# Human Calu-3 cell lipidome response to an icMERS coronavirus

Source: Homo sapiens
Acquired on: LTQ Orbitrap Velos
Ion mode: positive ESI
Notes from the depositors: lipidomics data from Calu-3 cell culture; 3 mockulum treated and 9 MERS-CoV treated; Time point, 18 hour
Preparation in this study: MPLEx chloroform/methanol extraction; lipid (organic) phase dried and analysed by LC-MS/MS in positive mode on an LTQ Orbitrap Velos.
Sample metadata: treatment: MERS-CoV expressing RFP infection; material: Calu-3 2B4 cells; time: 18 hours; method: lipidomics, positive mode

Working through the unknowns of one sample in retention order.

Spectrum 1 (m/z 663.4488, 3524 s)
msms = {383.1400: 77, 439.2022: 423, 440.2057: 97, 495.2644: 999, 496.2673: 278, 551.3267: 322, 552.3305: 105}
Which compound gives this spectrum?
Likely Tris(2,4-di-tert-butylphenyl)phosphate, CC(C)(C)c1ccc(OP(=O)(Oc2ccc(C(C)(C)C)cc2C(C)(C)C)Oc2ccc(C(C)(C)C)cc2C(C)(C)C)c(C(C)(C)C)c1 (C42H63O4P, [M+H]+).
Structure candidates for C42H63O4P [M+H]+, most likely first: Tris(2,4-di-tert-butylphenyl)phosphate, CC(C)(C)c1ccc(OP(=O)(Oc2ccc(C(C)(C)C)cc2C(C)(C)C)Oc2ccc(C(C)(C)C)cc2C(C)(C)C)c(C(C)(C)C)c1: 0.84 | none of these: 0.16
Annotated peaks: 551.3267 = C34H48O4P+ | 495.2644 = C30H40O4P+ | 439.2022 = C26H32O4P+ | 383.1400 = C22H24O4P+

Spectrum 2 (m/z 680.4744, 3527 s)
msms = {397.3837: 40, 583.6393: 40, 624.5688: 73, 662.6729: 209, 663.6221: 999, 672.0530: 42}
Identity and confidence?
Best ion formula, uncertain: C42H67NO4P+. This ion alone may not settle the call. Much of the strong signal is not assigned to this ion.

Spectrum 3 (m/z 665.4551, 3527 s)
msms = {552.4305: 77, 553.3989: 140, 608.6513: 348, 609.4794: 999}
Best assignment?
Best ion formula, uncertain: C42H64O4P+. What was isolated is the M+2 isotope of that ion.

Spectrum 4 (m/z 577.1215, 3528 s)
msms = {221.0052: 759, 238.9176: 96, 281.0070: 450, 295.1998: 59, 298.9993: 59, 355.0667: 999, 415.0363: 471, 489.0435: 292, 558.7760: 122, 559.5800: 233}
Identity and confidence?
Reads as siloxane background ion. This scan alone may not settle the call.

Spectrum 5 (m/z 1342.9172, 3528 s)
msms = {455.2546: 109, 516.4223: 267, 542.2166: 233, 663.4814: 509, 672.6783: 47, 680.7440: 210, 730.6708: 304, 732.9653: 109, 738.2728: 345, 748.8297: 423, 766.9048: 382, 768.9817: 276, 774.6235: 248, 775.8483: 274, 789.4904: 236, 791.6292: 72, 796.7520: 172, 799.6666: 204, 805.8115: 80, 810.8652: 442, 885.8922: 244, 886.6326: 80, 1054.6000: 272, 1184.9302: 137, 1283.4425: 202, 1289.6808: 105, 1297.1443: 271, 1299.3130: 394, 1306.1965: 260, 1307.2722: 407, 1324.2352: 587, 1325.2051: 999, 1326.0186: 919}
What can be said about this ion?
Best ion formula, uncertain: C84H130NO8P2+. This ion alone may not settle the call. Much of the strong signal is not assigned to this ion.

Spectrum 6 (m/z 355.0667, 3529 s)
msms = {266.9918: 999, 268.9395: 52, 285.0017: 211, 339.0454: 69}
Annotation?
Reads as siloxane background ion. This scan alone may not settle the call.

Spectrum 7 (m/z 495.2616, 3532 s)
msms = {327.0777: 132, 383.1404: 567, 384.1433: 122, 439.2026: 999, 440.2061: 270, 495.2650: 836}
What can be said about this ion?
Tentatively tris(4-tert-butylphenyl) phosphate, CC(C)(C)c1ccc(OP(=O)(Oc2ccc(C(C)(C)C)cc2)Oc2ccc(C(C)(C)C)cc2)cc1 (C30H39O4P, [M+H]+).
Structure candidates for C30H39O4P [M+H]+, most likely first: tris(4-tert-butylphenyl) phosphate, CC(C)(C)c1ccc(OP(=O)(Oc2ccc(C(C)(C)C)cc2)Oc2ccc(C(C)(C)C)cc2)cc1: 0.54 | Tris(tert-butylphenyl) phosphate, CC(C)(C)c1ccccc1OP(=O)(Oc1ccccc1C(C)(C)C)Oc1ccccc1C(C)(C)C: 0.09 | tris[4-(2-methylpropyl)phenyl] phosphate, CC(C)Cc1ccc(OP(=O)(Oc2ccc(CC(C)C)cc2)Oc2ccc(CC(C)C)cc2)cc1: 0.06 | none of these: 0.31
Annotated peaks: 495.2650 = C30H40O4P+ precursor | 439.2026 = C26H32O4P+ | 383.1404 = C22H24O4P+ | 327.0777 = C18H16O4P+

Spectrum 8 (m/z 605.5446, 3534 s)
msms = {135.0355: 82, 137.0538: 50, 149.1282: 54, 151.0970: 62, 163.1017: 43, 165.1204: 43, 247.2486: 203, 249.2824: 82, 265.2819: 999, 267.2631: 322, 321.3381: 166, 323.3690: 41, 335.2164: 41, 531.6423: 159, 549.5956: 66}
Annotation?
Composition C39H73O4+; not identified further. This scan alone may not settle the call.

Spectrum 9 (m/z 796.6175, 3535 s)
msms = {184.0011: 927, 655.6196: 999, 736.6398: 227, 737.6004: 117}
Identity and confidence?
Best ion formula, uncertain: C46H87NO7P+. This scan alone may not settle the call.

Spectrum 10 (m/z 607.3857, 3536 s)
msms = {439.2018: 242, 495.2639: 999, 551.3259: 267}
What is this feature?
C38H56O4P+; most likely C38H55O4P as [M+H]+. No structure assigned.
Structure candidates for C38H55O4P [M+H]+, most likely first: CC(C)(C)c1ccc(OP(=O)(Oc2ccc(C(C)(C)C)cc2C(C)(C)C)Oc2ccc(C(C)(C)C)cc2C(C)(C)C)cc1 (in silico): 0.16 | (2-tert-butylphenyl) bis(2,4-ditert-butylphenyl) phosphate, CC(C)(C)c1ccc(OP(=O)(Oc2ccccc2C(C)(C)C)Oc2ccc(C(C)(C)C)cc2C(C)(C)C)c(C(C)(C)C)c1: 0.04 | none of these: 0.80
Annotated peaks: 551.3259 = C34H48O4P+ | 495.2639 = C30H40O4P+ | 439.2018 = C26H32O4P+

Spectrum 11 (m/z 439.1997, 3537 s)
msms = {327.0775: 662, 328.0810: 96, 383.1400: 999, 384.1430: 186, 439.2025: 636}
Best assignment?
Best ion formula, uncertain: C26H32O4P+. Possibly formed in the source.
Annotated peaks: 439.2025 = C26H32O4P+ precursor | 383.1400 = C22H24O4P+ | 327.0775 = C18H16O4P+

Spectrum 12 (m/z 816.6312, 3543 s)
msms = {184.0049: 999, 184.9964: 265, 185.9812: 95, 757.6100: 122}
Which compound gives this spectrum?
Best ion formula, uncertain: C46H89NO8P+. What was isolated is the M+2 isotope of that ion.

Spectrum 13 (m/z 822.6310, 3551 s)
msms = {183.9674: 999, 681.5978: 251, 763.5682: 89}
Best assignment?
Best ion formula, uncertain: C48H89NO7P+. This scan alone may not settle the call. Much of the strong signal is not assigned to this ion.

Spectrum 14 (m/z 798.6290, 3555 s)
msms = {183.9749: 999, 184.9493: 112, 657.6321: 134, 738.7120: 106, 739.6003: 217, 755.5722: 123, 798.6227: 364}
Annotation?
Best ion formula, uncertain: C46H89NO7P+. This scan alone may not settle the call. Much of the strong signal is not assigned to this ion.

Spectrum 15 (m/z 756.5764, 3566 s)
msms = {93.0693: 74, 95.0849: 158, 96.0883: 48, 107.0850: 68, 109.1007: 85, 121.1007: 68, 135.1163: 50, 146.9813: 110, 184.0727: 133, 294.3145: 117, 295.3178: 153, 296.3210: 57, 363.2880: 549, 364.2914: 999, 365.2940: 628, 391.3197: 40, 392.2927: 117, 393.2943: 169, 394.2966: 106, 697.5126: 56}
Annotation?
Fragments with one fitting formula: 121.1007 C9H13+, 109.1007 C8H13+, 107.0850 C8H11+, 95.0849 C7H11+, 93.0693 C7H9+.
